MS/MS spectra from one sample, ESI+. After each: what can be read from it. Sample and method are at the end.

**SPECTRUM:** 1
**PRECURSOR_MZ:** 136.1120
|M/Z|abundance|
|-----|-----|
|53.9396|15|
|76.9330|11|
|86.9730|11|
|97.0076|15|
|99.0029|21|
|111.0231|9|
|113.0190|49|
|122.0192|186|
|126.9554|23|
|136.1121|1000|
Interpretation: Ion formula probably C9H14N+. RT = 25 s

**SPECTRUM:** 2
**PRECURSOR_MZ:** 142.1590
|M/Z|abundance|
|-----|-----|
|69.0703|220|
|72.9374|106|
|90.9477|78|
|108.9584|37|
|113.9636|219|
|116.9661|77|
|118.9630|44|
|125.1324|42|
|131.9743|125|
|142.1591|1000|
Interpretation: The ion is C9H20N+. A better scan would help confirm this. RT = 43 s

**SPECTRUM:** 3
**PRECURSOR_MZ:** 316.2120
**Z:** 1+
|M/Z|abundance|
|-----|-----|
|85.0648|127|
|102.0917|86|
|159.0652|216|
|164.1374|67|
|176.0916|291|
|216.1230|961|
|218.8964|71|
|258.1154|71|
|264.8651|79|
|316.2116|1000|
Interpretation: Tentatively COC(=O)CCC(=O)OCCN1C(C)(C)CC(O)CC1(C)C (C16H29NO5, [M+H]+). RT = 63 s.
Ranked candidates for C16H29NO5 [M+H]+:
- COC(=O)CCC(=O)OCCN1C(C)(C)CC(O)CC1(C)C: 0.61
- C=C(CC(=O)OC)OOCCN1C(C)(C)CC(O)CC1(C)C: 0.06
- COC(=O)CCC(=O)OCCN1C(C)(C)CCC(O)C1(C)C: 0.03
- other: 0.30
Peaks:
- 85.0648 C5H9O+
- 102.0917 C5H12NO+
- 159.0652 C7H11O4+
- 176.0916 C7H14NO4+
- 216.1230 C10H18NO4+
- 316.2116 C16H30NO5+ precursor

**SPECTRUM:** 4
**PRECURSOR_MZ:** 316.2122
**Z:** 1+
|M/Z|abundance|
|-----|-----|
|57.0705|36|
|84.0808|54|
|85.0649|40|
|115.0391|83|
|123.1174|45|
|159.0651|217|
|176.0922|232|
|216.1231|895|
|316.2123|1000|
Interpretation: Tentatively COC(=O)CCC(=O)OCCN1C(C)(C)CC(O)CC1(C)C (C16H29NO5, [M+H]+). RT = 86 s.
Ranked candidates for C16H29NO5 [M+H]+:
- COC(=O)CCC(=O)OCCN1C(C)(C)CC(O)CC1(C)C: 0.65
- C=C(CC(=O)OC)OOCCN1C(C)(C)CC(O)CC1(C)C: 0.06
- COC(=O)CCC(=O)OCCN1C(C)(C)CCC(O)C1(C)C: 0.03
- other: 0.26
Peaks:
- 57.0705 C4H9+
- 84.0808 C5H10N+
- 85.0649 C5H9O+
- 115.0391 C5H7O3+
- 123.1174 C9H15+
- 159.0651 C7H11O4+
- 176.0922 C7H14NO4+
- 216.1231 C10H18NO4+
- 316.2123 C16H30NO5+ precursor

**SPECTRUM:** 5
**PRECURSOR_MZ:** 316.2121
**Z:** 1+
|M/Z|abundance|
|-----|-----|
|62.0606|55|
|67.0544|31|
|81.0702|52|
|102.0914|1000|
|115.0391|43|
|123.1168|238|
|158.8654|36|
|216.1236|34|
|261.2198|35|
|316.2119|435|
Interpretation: Ion C16H30NO5+, likely [M+H]+ of C16H29NO5; structure open. Class: Fatty Acyls. RT = 115 s.
Ranked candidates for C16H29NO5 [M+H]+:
- COC(=O)CCC(=O)OCCN1C(C)(C)CC(O)CC1(C)C: 0.11
- CC1(C)CC(OC(=O)CCCC(=O)O)CC(C)(C)N1CCO (in silico): 0.03
- COC(=O)CCC(=O)OC1CC(C)(C)N(CCO)C(C)(C)C1 (in silico): 0.03
- other: 0.83
Peaks:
- 62.0606 C2H8NO+
- 81.0702 C6H9+
- 102.0914 C5H12NO+
- 115.0391 C5H7O3+
- 123.1168 C9H15+
- 316.2119 C16H30NO5+ precursor

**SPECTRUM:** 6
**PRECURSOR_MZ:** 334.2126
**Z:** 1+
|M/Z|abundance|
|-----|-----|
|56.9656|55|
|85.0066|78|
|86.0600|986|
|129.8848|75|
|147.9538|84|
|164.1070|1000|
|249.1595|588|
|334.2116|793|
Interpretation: Ion C18H28N3O3+, likely [M+H]+ of C18H27N3O3; structure open. RT = 148 s.
Peaks:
- 86.0600 C4H8NO+
- 164.1070 C10H14NO+
- 249.1595 C14H21N2O2+ (C4H7NO lost)
- 334.2116 C18H28N3O3+ precursor

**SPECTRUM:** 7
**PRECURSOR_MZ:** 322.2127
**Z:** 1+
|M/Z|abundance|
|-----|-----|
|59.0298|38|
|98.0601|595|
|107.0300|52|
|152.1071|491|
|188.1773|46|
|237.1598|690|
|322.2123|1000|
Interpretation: Ion C17H28N3O3+, likely [M+H]+ of C17H27N3O3; structure open. RT = 149 s.
Peaks:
- 98.0601 C5H8NO+
- 152.1071 C9H14NO+
- 237.1598 C13H21N2O2+ (C4H7NO lost)
- 322.2123 C17H28N3O3+ precursor

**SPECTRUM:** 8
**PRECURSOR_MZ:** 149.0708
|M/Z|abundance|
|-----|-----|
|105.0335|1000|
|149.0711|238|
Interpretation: Ion C8H9N2O+, likely [M+H]+ of C8H8N2O; structure open. RT = 170 s.
Ranked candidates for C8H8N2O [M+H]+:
- 2-hydrazinylidene-1-phenylethanone, NN=CC(=O)c1ccccc1: 0.12
- N-(aminomethylidene)benzamide, NC=NC(=O)c1ccccc1: 0.05
- other: 0.83
Peaks:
- 105.0335 C7H5O+ (CH4N2 lost)
- 149.0711 C8H9N2O+ precursor

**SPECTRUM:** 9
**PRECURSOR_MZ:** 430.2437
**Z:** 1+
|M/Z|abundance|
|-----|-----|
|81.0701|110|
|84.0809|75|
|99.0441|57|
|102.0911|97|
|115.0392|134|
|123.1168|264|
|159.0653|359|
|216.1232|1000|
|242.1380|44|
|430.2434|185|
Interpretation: [M+H]+ of C21H35NO8, probably COC(=O)CCC(=O)OCCN1C(C)(C)CC(OC(=O)CCC(=O)OC)CC1(C)C. Class: Carboxylic acids and derivatives. RT = 186 s.
Ranked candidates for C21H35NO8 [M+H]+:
- COC(=O)CCC(=O)OCCN1C(C)(C)CC(OC(=O)CCC(=O)OC)CC1(C)C: 0.78
- other: 0.22
Peaks:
- 81.0701 C6H9+
- 84.0809 C5H10N+ tetrahydropyridinium (piperidine type)
- 99.0441 C5H7O2+
- 102.0911 C5H12NO+
- 115.0392 C5H7O3+ (piece *C(=O)CCC(=O)OC)
- 123.1168 C9H15+
- 159.0653 C7H11O4+ (piece *CCOC(=O)CCC(=O)OC)
- 216.1232 C10H18NO4+
- 242.1380 C12H20NO4+
- 430.2434 C21H36NO8+ precursor

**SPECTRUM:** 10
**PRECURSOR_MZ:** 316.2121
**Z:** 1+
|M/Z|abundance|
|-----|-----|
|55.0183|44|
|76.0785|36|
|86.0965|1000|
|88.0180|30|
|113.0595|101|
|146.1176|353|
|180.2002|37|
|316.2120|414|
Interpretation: Ion C16H30NO5+, likely [M+H]+ of C16H29NO5; structure open. A better scan would help confirm this. RT = 187 s.
Ranked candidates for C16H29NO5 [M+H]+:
- CC(C)CC(NC(=O)CCCCCCCCC(=O)O)C(=O)O (in silico): 0.08
- CCC(C)C(NC(=O)CCCCCCCCC(=O)O)C(=O)O (in silico): 0.04
- other: 0.88
Peaks:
- 55.0183 C3H3O+
- 86.0965 C5H12N+
- 113.0595 C6H9O2+
- 146.1176 C7H16NO2+
- 316.2120 C16H30NO5+ precursor

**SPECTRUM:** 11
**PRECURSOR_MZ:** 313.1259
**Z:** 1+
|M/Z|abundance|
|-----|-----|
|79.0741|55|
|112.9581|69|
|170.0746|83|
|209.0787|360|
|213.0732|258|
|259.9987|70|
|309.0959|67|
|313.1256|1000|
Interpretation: Ion formula probably C13H22NaO7+. RT = 222 s.
Ranked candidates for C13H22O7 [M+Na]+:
- COC(=O)CC(C)OC(=O)CC(C)OC(=O)CC(C)O: 0.35
- other: 0.65
Peaks:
- 209.0787 C9H14NaO4+
- 213.0732 C8H14NaO5+
- 313.1256 C13H22NaO7+ precursor

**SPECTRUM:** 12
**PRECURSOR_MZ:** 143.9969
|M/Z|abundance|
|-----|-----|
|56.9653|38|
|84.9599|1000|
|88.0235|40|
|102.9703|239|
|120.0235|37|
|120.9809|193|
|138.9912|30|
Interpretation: Likely calcium adduct ion: CaC4H5N2Na+. RT = 249 s

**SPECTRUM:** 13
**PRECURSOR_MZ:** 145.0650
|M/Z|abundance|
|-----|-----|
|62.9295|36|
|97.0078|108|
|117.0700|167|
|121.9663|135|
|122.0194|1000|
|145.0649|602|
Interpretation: Ion formula probably C10H9O+. This ion alone may not settle the call. Some main peaks are unassigned, so the spectrum may be mixed. RT = 260 s

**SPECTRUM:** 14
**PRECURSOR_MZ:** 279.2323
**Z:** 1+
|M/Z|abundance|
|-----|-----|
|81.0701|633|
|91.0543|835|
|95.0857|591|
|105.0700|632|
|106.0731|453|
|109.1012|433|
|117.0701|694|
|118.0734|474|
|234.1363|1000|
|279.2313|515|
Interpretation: By mass alone: 109.1012 C8H13+, 105.0700 C8H9+, 95.0857 C7H11+, 91.0543 C7H7+, 81.0701 C6H9+. No confident formula. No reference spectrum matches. RT = 262 s

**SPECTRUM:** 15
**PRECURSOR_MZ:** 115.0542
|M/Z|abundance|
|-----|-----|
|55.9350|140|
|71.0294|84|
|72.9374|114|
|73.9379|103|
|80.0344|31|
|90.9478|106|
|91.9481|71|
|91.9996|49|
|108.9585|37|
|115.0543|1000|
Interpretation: Reads as inorganic or metal-containing ion. A better scan would help confirm this. RT = 264 s

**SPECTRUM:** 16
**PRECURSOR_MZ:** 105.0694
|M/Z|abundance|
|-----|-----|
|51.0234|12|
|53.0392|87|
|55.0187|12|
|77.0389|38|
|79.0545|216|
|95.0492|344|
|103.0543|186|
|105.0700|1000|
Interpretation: The ion is C8H9+. RT = 265 s

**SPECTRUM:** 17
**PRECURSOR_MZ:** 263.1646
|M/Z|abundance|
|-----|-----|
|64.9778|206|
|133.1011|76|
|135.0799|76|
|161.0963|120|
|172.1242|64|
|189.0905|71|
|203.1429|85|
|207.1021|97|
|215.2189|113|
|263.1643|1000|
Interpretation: Ion formula probably C16H23O3+. RT = 266 s.
Peaks:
- 133.1011 C10H13+
- 135.0799 C9H11O+
- 161.0963 C11H13O+
- 172.1242 C13H16+•
- 189.0905 C12H13O2+ (C4H10O lost)
- 203.1429 C14H19O+ (C2H4O2 lost)
- 207.1021 C12H15O3+ (C4H8 lost)
- 263.1643 C16H23O3+ precursor

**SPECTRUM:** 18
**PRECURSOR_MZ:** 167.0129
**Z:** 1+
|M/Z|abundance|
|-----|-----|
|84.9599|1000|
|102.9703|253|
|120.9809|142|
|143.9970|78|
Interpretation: Reads as inorganic or metal-containing ion. RT = 266 s

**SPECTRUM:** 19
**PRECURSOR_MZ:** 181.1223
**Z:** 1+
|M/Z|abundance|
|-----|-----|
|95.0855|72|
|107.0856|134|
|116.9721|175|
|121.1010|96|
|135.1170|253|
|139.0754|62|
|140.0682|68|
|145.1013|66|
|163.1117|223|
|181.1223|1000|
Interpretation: [M+H]+ of C11H16O2, probably Dihydroactinidiolide, CC1(C)CCCC2(C)OC(=O)C=C12. RT = 267 s.
Ranked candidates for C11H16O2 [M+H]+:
- Dihydroactinidiolide, CC1(C)CCCC2(C)OC(=O)C=C12: 0.74
- other: 0.26
Peaks:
- 95.0855 C7H11+ (C4H6O2 lost)
- 107.0856 C8H11+ (C3H6O2 lost)
- 121.1010 C9H13+ (C2H4O2 lost)
- 135.1170 C10H15+ (CH2O2 lost)
- 139.0754 C8H11O2+ (C3H6 lost)
- 145.1013 C11H13+ (2 H2O lost)
- 163.1117 C11H15O+ (H2O lost)
- 181.1223 C11H17O2+ precursor

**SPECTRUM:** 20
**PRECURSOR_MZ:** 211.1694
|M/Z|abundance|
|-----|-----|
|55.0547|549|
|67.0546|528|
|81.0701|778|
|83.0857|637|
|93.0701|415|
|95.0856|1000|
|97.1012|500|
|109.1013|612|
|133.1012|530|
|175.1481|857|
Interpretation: Likely the lipid FA 13:1;O (C13H24O3, [M+H-H2O]+). RT = 283 s.
Peaks:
- 55.0547 C4H7+
- 67.0546 C5H7+
- 81.0701 C6H9+
- 83.0857 C6H11+
- 93.0701 C7H9+
- 95.0856 C7H11+
- 97.1012 C7H13+
- 109.1013 C8H13+
- 133.1012 C10H13+ (C3H10O2 lost)
- 175.1481 C13H19+ (2 H2O lost)

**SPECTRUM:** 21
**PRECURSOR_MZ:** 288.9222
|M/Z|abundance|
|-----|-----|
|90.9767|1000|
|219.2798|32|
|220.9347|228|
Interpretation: Reads as inorganic or metal-containing ion. RT = 294 s

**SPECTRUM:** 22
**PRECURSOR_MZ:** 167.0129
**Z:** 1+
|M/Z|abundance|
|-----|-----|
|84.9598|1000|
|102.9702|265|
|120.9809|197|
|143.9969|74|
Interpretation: Reads as inorganic or metal-containing ion. RT = 302 s

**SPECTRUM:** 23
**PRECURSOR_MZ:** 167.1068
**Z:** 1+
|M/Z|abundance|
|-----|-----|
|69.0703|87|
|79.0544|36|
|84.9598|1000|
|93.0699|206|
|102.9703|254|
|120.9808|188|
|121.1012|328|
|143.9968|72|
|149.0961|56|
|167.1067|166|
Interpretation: The ion is C10H15O2+. Some main peaks are unassigned, so the spectrum may be mixed. RT = 322 s

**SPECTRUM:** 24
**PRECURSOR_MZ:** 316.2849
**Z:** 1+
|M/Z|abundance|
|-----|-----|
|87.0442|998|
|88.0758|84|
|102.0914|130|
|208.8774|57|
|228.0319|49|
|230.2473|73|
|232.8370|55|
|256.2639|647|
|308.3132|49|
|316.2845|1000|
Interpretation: Tentatively 2-[dodecyl(2-hydroxyethyl)amino]ethyl acetate, CCCCCCCCCCCCN(CCO)CCOC(C)=O or a related isomer (C18H37NO3, [M+H]+). RT = 324 s.
Ranked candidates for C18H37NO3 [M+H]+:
- 2-[dodecyl(2-hydroxyethyl)amino]ethyl acetate, CCCCCCCCCCCCN(CCO)CCOC(C)=O: 0.35
- other: 0.65
Peaks:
- 87.0442 C4H7O2+
- 88.0758 C4H10NO+
- 102.0914 C5H12NO+
- 230.2473 C14H32NO+ (C4H6O2 lost)
- 256.2639 C16H34NO+ (C2H4O2 lost)
- 316.2845 C18H38NO3+ precursor

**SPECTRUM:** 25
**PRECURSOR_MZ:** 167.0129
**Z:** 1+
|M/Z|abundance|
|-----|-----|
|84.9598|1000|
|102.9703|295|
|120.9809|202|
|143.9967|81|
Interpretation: Reads as inorganic or metal-containing ion. RT = 331 s

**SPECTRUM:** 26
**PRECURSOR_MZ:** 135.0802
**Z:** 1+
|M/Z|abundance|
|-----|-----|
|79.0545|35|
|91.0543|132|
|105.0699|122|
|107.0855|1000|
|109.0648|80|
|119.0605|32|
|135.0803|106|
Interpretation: Ion C9H11O+, likely [M+H]+ of C9H10O; structure open. Class: Benzene and substituted derivatives. RT = 332 s.
Ranked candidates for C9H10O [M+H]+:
- 3,4-Dimethylbenzaldehyde, Cc1ccc(C=O)cc1C: 0.15
- 2,4-Dimethylbenzaldehyde, Cc1ccc(C=O)c(C)c1: 0.07
- 3,5-Dimethylbenzaldehyde, Cc1cc(C)cc(C=O)c1: 0.04
- other: 0.74
Peaks:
- 91.0543 C7H7+ (C2H4O lost)
- 105.0699 C8H9+ (CH2O lost)
- 107.0855 C8H11+ (CO lost)
- 109.0648 C7H9O+ (C2H2 lost)
- 135.0803 C9H11O+ precursor

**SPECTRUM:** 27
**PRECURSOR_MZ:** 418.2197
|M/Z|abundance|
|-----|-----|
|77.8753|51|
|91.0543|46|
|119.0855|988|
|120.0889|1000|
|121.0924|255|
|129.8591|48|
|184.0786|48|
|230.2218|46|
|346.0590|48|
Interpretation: Ion formula probably C21H33NNaO6+. This ion alone may not settle the call. Some main peaks are unassigned, so the spectrum may be mixed. RT = 336 s

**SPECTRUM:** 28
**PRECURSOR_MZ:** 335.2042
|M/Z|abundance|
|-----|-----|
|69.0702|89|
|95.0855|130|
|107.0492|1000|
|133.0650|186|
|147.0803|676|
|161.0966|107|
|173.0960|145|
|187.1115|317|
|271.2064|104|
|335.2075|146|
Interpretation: By mass alone: 107.0492 C7H7O+, 95.0855 C7H11+, 69.0702 C5H9+. Formula candidates: C20H31O2S+ 0.30. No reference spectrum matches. RT = 346 s

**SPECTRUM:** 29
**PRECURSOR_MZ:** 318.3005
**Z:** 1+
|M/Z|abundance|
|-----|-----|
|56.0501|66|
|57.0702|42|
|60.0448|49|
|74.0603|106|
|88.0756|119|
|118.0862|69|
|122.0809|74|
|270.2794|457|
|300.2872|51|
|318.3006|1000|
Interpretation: Tentatively N,N-bis(2-hydroxyethyl)tetradecan-1-amine oxide, CCCCCCCCCCCCCC[N+]([O-])(CCO)CCO or a related isomer (C18H39NO3, [M+H]+). Class: Organonitrogen compounds. RT = 348 s.
Ranked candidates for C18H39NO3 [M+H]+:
- N,N-bis(2-hydroxyethyl)tetradecan-1-amine oxide, CCCCCCCCCCCCCC[N+]([O-])(CCO)CCO: 0.67
- other: 0.33
Peaks:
- 56.0501 C3H6N+
- 57.0702 C4H9+
- 60.0448 C2H6NO+
- 74.0603 C3H8NO+
- 88.0756 C4H10NO+
- 118.0862 C5H12NO2+
- 122.0809 C4H12NO3+
- 270.2794 C17H36NO+ (CH4O2 lost)
- 318.3006 C18H40NO3+ precursor

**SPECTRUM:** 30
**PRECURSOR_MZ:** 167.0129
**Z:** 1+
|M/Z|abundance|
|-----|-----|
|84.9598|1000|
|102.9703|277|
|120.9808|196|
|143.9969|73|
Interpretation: Reads as inorganic or metal-containing ion. RT = 358 s

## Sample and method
Source given for the study: environmental samples
MS platform: Q Exactive
This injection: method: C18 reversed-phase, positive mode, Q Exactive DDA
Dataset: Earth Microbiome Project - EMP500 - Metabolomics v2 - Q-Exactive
